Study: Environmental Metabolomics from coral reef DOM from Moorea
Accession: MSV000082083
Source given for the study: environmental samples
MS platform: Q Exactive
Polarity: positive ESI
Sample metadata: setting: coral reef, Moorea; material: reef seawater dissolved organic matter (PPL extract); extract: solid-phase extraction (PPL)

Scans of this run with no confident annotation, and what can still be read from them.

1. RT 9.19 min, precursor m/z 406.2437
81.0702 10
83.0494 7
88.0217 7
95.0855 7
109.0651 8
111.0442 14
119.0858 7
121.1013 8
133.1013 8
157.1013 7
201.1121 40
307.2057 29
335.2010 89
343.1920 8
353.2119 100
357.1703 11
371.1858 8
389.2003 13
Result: Ion formula C19H36NO8+; adduct and structure open. A better scan would help confirm this. Much of the strong signal is not assigned to this ion.

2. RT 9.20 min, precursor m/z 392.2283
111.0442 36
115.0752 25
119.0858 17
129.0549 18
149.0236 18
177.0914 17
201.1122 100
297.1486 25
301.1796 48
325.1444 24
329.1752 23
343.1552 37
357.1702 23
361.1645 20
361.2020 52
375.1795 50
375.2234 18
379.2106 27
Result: Ion C18H34NO8+, likely [M+NH4]+ of C18H30O8; structure open. Estimated probability 0.81.
Assigned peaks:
  201.1122 = C10H17O4+
  177.0914 = C11H13O2+
  149.0236 = C8H5O3+
  129.0549 = C6H9O3+
  119.0858 = C9H11+
  115.0752 = C6H11O2+
  111.0442 = C6H7O2+

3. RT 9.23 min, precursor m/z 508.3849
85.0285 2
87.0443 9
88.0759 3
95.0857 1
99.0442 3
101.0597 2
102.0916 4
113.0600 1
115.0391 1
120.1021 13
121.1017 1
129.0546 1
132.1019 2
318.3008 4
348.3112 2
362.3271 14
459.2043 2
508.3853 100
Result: Losses from the precursor: C6H10O4 to 362.3271. Candidate ion formulas, none certain: C26H54NO8+, score 0.79. Under C26H54NO8+: main product ions: 362.3271 C20H44NO4+, 348.3112 C19H42NO4+, 318.3008 C18H40NO3+, 129.0546 C6H9O3+, 121.1017 C9H13+, 115.0391 C5H7O3+, 113.0600 C6H9O2+, 101.0597 C5H9O2+, 99.0442 C5H7O2+, 95.0857 C7H11+, 87.0443 C4H7O2+, 85.0285 C4H5O2+.

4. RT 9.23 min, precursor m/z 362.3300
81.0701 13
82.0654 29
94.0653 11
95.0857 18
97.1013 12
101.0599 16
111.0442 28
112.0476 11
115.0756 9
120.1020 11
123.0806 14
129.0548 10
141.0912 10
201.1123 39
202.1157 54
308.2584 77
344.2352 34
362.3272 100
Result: Small ions: 141.0912 C8H13O2+, 129.0548 C6H9O3+, 123.0806 C8H11O+, 120.1020 C5H14NO2+, 115.0756 C6H11O2+, 111.0442 C6H7O2+, 101.0599 C5H9O2+, 97.1013 C7H13+, 95.0857 C7H11+, 94.0653 C6H8N+, 82.0654 C5H8N+, 81.0701 C6H9+.

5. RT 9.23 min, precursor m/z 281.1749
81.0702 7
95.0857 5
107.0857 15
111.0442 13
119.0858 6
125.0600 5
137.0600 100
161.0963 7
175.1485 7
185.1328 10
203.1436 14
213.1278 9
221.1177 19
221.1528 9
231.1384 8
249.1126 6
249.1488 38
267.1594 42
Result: Ion C16H25O4+, likely [M+H]+ of C16H24O4; structure open. Estimated probability 0.86.
Assigned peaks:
  267.1594 = C15H23O4+ (loss of CH2)
  249.1488 = C15H21O3+ (loss of CH4O)
  231.1384 = C15H19O2+ (loss of CH6O2)
  221.1177 = C13H17O3+ (loss of C3H8O)
  213.1278 = C15H17O+ (loss of CH8O3)
  203.1436 = C14H19O+ (loss of C2H6O3)
  185.1328 = C14H17+ (loss of C2H8O4)
  175.1485 = C13H19+
  161.0963 = C11H13O+
  137.0600 = C8H9O2+
  125.0600 = C7H9O2+
  119.0858 = C9H11+
  111.0442 = C6H7O2+
  107.0857 = C8H11+
  95.0857 = C7H11+
  81.0702 = C6H9+

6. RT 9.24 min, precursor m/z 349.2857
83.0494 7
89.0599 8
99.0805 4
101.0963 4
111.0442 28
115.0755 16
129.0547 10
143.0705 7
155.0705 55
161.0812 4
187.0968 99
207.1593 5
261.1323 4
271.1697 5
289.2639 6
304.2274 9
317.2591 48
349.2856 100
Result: Tentative composition C21H37N2O2+. A better scan would help confirm this.

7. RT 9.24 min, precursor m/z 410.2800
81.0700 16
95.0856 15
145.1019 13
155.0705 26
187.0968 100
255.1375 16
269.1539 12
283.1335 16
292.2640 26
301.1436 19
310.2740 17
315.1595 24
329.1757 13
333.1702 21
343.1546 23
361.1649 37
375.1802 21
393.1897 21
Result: Small ions: 155.0705 C8H11O3+, 145.1019 C11H13+, 95.0856 C7H11+, 81.0700 C6H9+.

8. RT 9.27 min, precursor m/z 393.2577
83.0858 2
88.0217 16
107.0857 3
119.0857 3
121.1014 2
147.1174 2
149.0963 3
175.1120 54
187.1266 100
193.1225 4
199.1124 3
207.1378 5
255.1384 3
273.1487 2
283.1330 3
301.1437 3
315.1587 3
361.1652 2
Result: Candidate ion formulas, none certain: C22H37N2O2S+, score 0.63. Top candidate: [M+H]+ of C22H36N2O2S. Under C22H37N2O2S+: fragments: 207.1378 C13H19O2+, 187.1266 C9H19N2S+, 175.1120 C12H15O+, 88.0217 C3H6NS+.

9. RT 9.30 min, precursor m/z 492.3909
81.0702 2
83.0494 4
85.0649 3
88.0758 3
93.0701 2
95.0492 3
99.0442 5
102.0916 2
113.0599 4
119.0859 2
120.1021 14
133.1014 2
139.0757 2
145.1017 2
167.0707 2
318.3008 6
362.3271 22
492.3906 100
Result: Ion C26H54NO7+, likely [M]+ of C26H54NO7; structure open. Estimated probability 0.73.
Assigned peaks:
  492.3906 = precursor
  362.3271 = C20H44NO4+
  318.3008 = C18H40NO3+
  167.0707 = C9H11O3+
  145.1017 = C11H13+
  139.0757 = C8H11O2+
  133.1014 = C10H13+
  120.1021 = C5H14NO2+
  119.0859 = C9H11+
  113.0599 = C6H9O2+
  102.0916 = C5H12NO+
  99.0442 = C5H7O2+
  95.0492 = C6H7O+
  93.0701 = C7H9+
  88.0758 = C4H10NO+
  85.0649 = C5H9O+
  83.0494 = C5H7O+
  81.0702 = C6H9+

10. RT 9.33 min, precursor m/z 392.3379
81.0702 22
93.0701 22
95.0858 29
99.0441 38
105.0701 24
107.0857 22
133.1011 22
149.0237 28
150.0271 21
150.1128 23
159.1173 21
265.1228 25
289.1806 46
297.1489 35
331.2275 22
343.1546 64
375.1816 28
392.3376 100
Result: Tentative composition C21H46NO5+. This ion alone may not settle the call. Estimated probability 0.54.
Assigned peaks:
  392.3376 = precursor
  159.1173 = C12H15+
  150.1128 = C6H16NO3+
  133.1011 = C10H13+
  107.0857 = C8H11+
  105.0701 = C8H9+
  99.0441 = C5H7O2+
  95.0858 = C7H11+
  93.0701 = C7H9+
  81.0702 = C6H9+

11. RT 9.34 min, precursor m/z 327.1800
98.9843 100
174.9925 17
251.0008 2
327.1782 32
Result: Tentative composition C17H27O6+. A better scan would help confirm this. Much of the strong signal is not assigned to this ion.

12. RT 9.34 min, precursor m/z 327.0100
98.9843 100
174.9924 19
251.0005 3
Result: Tentative composition C9H19Cl3O4P+. Estimated probability 0.80.
Chance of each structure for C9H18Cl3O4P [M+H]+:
  Tris(2-chloropropyl) phosphate, CC(Cl)COP(=O)(OCC(C)Cl)OCC(C)Cl (0.39)
  Tris(1-chloro-2-propyl)phosphate, CC(CCl)OP(=O)(OC(C)CCl)OC(C)CCl (0.17)
  bis(1-chloropropan-2-yl) 2-chloropropyl phosphate, CC(Cl)COP(=O)(OC(C)CCl)OC(C)CCl (0.06)
  1-chloropropan-2-yl bis(2-chloropropyl) phosphate, CC(Cl)COP(=O)(OCC(C)Cl)OC(C)CCl (0.04)
  Tris(3-chloropropyl) phosphate, O=P(OCCCCl)(OCCCCl)OCCCCl (0.04)
  other (0.30)

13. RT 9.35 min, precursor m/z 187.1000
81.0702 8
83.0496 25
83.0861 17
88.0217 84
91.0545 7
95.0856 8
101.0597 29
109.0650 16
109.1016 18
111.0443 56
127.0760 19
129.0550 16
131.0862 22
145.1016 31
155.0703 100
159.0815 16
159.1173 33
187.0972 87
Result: Small ions: 145.1016 C11H13+, 131.0862 C10H11+, 109.1016 C8H13+, 95.0856 C7H11+, 83.0861 C6H11+, 81.0702 C6H9+.

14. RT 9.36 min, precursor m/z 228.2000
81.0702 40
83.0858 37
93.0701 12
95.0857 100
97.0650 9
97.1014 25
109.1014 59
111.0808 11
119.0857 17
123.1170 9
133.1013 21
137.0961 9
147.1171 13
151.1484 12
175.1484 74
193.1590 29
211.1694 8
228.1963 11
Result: Not annotated.

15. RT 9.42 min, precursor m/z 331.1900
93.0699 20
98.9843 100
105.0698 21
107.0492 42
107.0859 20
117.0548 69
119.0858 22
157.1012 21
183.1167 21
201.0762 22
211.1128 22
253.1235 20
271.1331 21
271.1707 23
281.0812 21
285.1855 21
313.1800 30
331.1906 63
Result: Tentative composition C20H27O4+. Estimated probability 0.54.
Assigned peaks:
  331.1906 = precursor
  313.1800 = C20H25O3+ (loss of H2O)
  285.1855 = C19H25O2+ (loss of CH2O2)
  271.1331 = C17H19O3+ (loss of C3H8O)
  253.1235 = C17H17O2+ (loss of C3H10O2)
  211.1128 = C15H15O+
  183.1167 = C14H15+
  157.1012 = C12H13+
  119.0858 = C9H11+
  117.0548 = C5H9O3+
  107.0859 = C8H11+
  107.0492 = C7H7O+
  105.0698 = C8H9+
  93.0699 = C7H9+

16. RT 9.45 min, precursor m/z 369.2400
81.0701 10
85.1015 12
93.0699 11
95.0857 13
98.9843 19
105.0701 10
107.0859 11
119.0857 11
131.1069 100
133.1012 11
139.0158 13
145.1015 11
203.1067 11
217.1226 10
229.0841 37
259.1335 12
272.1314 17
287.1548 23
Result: Small ions: 145.1015 C11H13+, 133.1012 C10H13+, 131.1069 C7H15O2+, 119.0857 C9H11+, 107.0859 C8H11+, 105.0701 C8H9+, 95.0857 C7H11+, 93.0699 C7H9+, 85.1015 C6H13+, 81.0701 C6H9+. Candidate ion formulas, none certain: C17H38O6P+, score 0.11.

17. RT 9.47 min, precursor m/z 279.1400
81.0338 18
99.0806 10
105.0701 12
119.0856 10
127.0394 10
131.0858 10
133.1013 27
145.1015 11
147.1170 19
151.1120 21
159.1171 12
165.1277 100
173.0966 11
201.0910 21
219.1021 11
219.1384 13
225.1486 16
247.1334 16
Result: Small ions: 165.1277 C11H17O+, 159.1171 C12H15+, 151.1120 C10H15O+, 147.1170 C11H15+, 145.1015 C11H13+, 133.1013 C10H13+, 131.0858 C10H11+, 119.0856 C9H11+, 105.0701 C8H9+, 99.0806 C6H11O+, 81.0338 C5H5O+.

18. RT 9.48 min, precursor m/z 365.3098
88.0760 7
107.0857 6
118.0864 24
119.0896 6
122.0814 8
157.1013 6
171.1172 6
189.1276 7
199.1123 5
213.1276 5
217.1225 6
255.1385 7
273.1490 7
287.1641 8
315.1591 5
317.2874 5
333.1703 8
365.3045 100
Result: Small ions: 157.1013 C12H13+, 122.0814 C4H12NO3+, 118.0864 C5H12NO2+, 107.0857 C8H11+, 88.0760 C4H10NO+.

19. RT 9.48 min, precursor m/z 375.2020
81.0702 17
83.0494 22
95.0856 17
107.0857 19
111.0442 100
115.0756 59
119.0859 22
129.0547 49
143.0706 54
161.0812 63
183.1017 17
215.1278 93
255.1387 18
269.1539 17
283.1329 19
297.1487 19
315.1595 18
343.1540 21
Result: Ion C18H31O8+, likely [M+H]+ of C18H30O8; structure open. This ion alone may not settle the call. Estimated probability 0.88.
Assigned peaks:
  255.1387 = C17H19O2+
  215.1278 = C11H19O4+
  183.1017 = C10H15O3+
  161.0812 = C7H13O4+
  143.0706 = C7H11O3+
  129.0547 = C6H9O3+
  119.0859 = C9H11+
  115.0756 = C6H11O2+
  111.0442 = C6H7O2+
  107.0857 = C8H11+
  95.0856 = C7H11+
  83.0494 = C5H7O+
  81.0702 = C6H9+

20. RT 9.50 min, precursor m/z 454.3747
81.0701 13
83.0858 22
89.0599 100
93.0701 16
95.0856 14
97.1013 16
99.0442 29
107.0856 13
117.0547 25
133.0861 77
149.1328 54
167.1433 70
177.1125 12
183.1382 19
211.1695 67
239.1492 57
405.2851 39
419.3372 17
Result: [M+NH4]+ of C23H48O7; a weak lead is CCCCCCCCCCCOCCOCCOCCOCCOCCOCCO or something close to it. Estimated probability 0.52.
Assigned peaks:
  419.3372 = C23H47O6+ (loss of H2O + NH3)
  239.1492 = C10H23O6+
  211.1695 = C13H23O2+
  183.1382 = C11H19O2+
  177.1125 = C8H17O4+
  167.1433 = C11H19O+
  149.1328 = C11H17+
  133.0861 = C6H13O3+
  117.0547 = C5H9O3+
  107.0856 = C8H11+
  99.0442 = C5H7O2+
  97.1013 = C7H13+
  95.0856 = C7H11+
  93.0701 = C7H9+
  89.0599 = C4H9O2+
  83.0858 = C6H11+
  81.0701 = C6H9+

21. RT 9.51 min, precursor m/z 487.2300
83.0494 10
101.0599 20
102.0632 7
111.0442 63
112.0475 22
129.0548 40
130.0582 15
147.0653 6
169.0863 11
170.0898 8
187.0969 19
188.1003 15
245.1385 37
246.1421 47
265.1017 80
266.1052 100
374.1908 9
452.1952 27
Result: Small ions: 169.0863 C9H13O3+, 147.0653 C6H11O4+, 129.0548 C6H9O3+, 111.0442 C6H7O2+, 101.0599 C5H9O2+, 83.0494 C5H7O+.

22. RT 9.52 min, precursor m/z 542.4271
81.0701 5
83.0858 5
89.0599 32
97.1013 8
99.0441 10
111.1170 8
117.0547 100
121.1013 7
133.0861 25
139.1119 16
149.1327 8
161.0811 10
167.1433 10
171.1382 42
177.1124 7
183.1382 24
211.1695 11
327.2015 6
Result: Ion C27H60NO9+, likely [M+NH4]+ of C27H56O9; structure open. A better scan would help confirm this. Estimated probability 0.91.
Assigned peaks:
  327.2015 = C14H31O8+
  211.1695 = C13H23O2+
  183.1382 = C11H19O2+
  177.1124 = C8H17O4+
  171.1382 = C10H19O2+
  167.1433 = C11H19O+
  161.0811 = C7H13O4+
  149.1327 = C11H17+
  139.1119 = C9H15O+
  133.0861 = C6H13O3+
  121.1013 = C9H13+
  117.0547 = C5H9O3+
  111.1170 = C8H15+
  99.0441 = C5H7O2+
  97.1013 = C7H13+
  89.0599 = C4H9O2+
  83.0858 = C6H11+
  81.0701 = C6H9+

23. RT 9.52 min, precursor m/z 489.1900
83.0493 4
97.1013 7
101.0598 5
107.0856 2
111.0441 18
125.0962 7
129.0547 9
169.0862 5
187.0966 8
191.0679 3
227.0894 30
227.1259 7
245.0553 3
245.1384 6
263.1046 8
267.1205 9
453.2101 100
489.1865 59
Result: Small ions: 129.0547 C6H9O3+, 125.0962 C8H13O+, 111.0441 C6H7O2+, 101.0598 C5H9O2+, 97.1013 C7H13+.

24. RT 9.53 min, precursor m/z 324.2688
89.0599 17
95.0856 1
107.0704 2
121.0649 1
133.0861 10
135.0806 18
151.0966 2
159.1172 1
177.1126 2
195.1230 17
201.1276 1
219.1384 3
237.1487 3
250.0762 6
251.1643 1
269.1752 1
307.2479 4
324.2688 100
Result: Small ions: 159.1172 C12H15+, 107.0704 C4H11O3+, 89.0599 C4H9O2+. Often a marker: 89.0599 (polyethylene glycol unit); isomers are possible.

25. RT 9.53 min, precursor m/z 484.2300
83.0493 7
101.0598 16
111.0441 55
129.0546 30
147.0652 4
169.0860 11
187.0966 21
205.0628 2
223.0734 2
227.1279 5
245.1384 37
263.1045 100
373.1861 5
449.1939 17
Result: Losses from the precursor: H2O + NH3 to 449.1939. Small ions: 129.0546 C6H9O3+, 111.0441 C6H7O2+, 101.0598 C5H9O2+, 83.0493 C5H7O+. Candidate ion formulas, none certain: C25H35NNaO7+, score 0.08.
